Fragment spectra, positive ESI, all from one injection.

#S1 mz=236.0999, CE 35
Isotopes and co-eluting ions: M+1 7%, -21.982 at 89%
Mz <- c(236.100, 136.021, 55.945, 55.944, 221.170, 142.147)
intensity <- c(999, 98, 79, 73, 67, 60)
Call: Tentative composition C9H15N3NaO3+. This ion alone may not settle the call. Eluted at 257 s.

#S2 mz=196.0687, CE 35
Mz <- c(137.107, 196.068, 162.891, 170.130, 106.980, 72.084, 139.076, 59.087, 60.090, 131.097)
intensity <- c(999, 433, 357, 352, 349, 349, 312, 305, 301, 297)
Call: Composition C6H11N3NaO3+; not identified further. This ion alone may not settle the call. Some main peaks are unassigned, so the spectrum may be mixed. Eluted at 257 s.

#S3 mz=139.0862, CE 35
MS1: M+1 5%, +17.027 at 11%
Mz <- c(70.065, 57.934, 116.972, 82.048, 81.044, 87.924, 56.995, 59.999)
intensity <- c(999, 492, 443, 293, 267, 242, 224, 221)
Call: Tentative composition C7H11N2O+. Some main peaks are unassigned, so the spectrum may be mixed. Eluted at 258 s.

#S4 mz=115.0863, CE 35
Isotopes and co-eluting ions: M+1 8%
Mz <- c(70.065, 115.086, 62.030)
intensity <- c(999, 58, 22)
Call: C5H11N2O+; most likely C5H10N2O as [M+H]+. No structure assigned. A better scan would help confirm this. Eluted at 258 s.
Structure candidates for C5H10N2O [M+H]+, most likely first: prolinamide, NC(=O)C1CCCN1, p=0.10; 3-aminopiperidin-2-one, NC1CCCNC1=O, p=0.04; something else, p=0.86
Peak assignments: 115.086 C5H11N2O+ (precursor); 70.065 C4H8N+ (loss of CH3NO)

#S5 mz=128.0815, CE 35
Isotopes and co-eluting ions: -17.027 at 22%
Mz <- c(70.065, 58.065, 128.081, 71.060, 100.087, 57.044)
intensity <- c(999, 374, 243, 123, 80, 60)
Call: C5H10N3O+; most likely C5H9N3O as [M+H]+. No structure assigned. Eluted at 258 s.
Structure candidates for C5H9N3O [M+H]+, most likely first: 2-imino-1,5-dimethylimidazolidin-4-one, CC1C(=O)NC(=N)N1C, p=0.15; something else, p=0.85
Peak assignments: 128.081 C5H10N3O+ (precursor); 100.087 C4H10N3+ (loss of CO); 71.060 C3H7N2+ (loss of C2H3NO); 70.065 C4H8N+ (loss of CH2N2O); 58.065 C3H8N+ (loss of C2H2N2O); 57.044 C2H5N2+ (loss of C3H5NO)

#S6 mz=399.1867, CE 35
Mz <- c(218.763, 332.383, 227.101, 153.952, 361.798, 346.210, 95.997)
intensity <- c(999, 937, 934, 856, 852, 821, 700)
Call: Tentative composition C17H27N4O7+. A better scan would help confirm this. Some main peaks are unassigned, so the spectrum may be mixed. Eluted at 259 s.

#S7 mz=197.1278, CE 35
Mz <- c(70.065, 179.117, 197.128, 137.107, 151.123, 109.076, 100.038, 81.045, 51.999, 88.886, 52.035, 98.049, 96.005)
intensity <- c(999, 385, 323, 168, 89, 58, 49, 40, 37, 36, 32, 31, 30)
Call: C10H17N2O2+; most likely C10H16N2O2 as [M+H]+. No structure assigned. The spectrum may be mixed. Eluted at 260 s.
Structure candidates for C10H16N2O2 [M+H]+, most likely first: 1-[(2S)-pyrrolidine-2-carbonyl]pyrrolidine-2-carbaldehyde, O=CC1CCCN1C(=O)C1CCCN1, p=0.10; something else, p=0.90
Peak assignments: 197.128 C10H17N2O2+ (precursor); 179.117 C10H15N2O+ (loss of H2O); 151.123 C9H15N2+ (loss of CH2O2); 137.107 C8H13N2+ (loss of C2H4O2); 109.076 C6H9N2+ (loss of C4H8O2); 100.038 C4H6NO2+ (loss of C6H11N); 81.045 C4H5N2+ (loss of C6H12O2); 70.065 C4H8N+ (loss of C6H9NO2)

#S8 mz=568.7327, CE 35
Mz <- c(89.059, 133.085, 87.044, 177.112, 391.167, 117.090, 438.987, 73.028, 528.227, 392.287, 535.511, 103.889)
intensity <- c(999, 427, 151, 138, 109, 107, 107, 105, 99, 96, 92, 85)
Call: No annotation. The spectrum may be mixed. Eluted at 260 s.

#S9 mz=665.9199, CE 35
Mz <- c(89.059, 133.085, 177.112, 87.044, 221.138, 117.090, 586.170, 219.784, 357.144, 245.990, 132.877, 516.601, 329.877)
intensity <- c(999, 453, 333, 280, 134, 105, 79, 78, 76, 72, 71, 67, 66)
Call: No confident match or formula. The spectrum may be mixed. Eluted at 261 s.

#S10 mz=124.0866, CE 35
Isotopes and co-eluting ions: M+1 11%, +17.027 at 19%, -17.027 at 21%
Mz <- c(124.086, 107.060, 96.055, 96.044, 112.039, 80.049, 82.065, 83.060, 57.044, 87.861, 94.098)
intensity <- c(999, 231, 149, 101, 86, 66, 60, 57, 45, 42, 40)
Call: C6H10N3+; most likely C6H9N3 as [M+H]+. No structure assigned. Eluted at 262 s.
Structure candidates for C6H9N3 [M+H]+, most likely first: 5-cyclopropyl-1H-pyrazol-3-amine, Nc1cc(C2CC2)[nH]n1, p=0.30; 5-prop-2-enyl-1H-imidazol-2-amine, C=CCc1cnc(N)[nH]1, p=0.15; something else, p=0.55
Peak assignments: 124.086 C6H10N3+ (precursor); 107.060 C6H7N2+ (loss of NH3); 96.055 C4H6N3+ (loss of C2H4); 83.060 C4H7N2+ (loss of C2H3N); 82.065 C5H8N+ (loss of CH2N2); 80.049 C5H6N+ (loss of CH4N2); 57.044 C2H5N2+ (loss of C4H5N)

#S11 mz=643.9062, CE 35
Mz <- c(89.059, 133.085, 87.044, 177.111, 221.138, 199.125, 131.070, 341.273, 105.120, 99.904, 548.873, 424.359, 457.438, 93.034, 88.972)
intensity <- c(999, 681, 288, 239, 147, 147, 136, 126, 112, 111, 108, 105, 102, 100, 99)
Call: Unassigned. The spectrum may be mixed. Eluted at 262 s.

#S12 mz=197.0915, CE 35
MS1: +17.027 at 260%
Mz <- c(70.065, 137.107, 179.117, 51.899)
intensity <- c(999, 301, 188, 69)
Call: C9H13N2O3+; most likely C9H12N2O3 as [M+H]+. No structure assigned. Eluted at 263 s.
Peak assignments: 70.065 C4H8N+ (loss of C5H5NO3)

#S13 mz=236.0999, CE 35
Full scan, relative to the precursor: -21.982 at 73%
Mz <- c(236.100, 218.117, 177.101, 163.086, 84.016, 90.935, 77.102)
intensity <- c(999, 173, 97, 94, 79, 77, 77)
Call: Composition C9H15N3NaO3+; not identified further. This ion alone may not settle the call. Eluted at 264 s.

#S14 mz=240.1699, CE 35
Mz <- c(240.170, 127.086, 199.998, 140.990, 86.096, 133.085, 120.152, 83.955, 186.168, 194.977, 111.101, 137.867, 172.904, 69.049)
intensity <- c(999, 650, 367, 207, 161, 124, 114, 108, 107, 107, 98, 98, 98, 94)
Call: Composition C12H22N3O2+; not identified further. A better scan would help confirm this. The spectrum may be mixed. Eluted at 264 s.

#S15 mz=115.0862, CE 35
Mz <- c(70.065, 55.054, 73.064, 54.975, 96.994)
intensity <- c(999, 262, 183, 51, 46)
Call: Neutral losses: CH3NO to 70.065. The spectrum may be mixed. Eluted at 264 s.

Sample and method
Sample origin: Homo sapiens
Mass spectrometer: Obitrap ID-X Tribrid
Study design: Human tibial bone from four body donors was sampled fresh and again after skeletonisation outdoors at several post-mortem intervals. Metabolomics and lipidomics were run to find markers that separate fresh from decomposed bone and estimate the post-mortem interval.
Sample: time: 219 days post-mortem; method: HILIC, positive ESI, metabolomics; clinical group: deceased body donor; material: tibial bone; decomposition stage: Skeletonised
Dataset: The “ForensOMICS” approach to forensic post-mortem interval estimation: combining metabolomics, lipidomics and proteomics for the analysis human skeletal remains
